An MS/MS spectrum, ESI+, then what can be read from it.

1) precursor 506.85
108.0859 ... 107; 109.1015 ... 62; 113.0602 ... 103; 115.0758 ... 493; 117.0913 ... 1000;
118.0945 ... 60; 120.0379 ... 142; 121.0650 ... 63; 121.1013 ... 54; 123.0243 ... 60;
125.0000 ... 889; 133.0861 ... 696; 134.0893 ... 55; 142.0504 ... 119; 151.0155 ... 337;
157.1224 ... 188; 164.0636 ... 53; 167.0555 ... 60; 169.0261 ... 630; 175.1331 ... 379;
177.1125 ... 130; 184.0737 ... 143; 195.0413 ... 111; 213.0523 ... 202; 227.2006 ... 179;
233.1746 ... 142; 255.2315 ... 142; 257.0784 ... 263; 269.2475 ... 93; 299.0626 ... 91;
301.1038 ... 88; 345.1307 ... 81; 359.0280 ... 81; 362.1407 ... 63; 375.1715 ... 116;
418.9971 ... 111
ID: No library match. Formula: undetermined. Small ions: 142.0504 C6H8NO3+, 121.1013 C9H13+, 121.0650 C8H9O+, 117.0913 C6H13O2+, 115.0758 C6H11O2+, 113.0602 C6H9O2+, 109.1015 C8H13+. RT 35.3 min.

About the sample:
Species: Theonella swinhoei
Mass spectrometer: Q Exactive
Preparation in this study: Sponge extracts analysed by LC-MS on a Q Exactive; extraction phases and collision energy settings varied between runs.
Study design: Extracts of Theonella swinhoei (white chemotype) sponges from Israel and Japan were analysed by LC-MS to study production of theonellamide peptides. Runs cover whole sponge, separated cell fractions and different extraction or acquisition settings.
Title: Theonella swinhoei (white chemotype)
MassIVE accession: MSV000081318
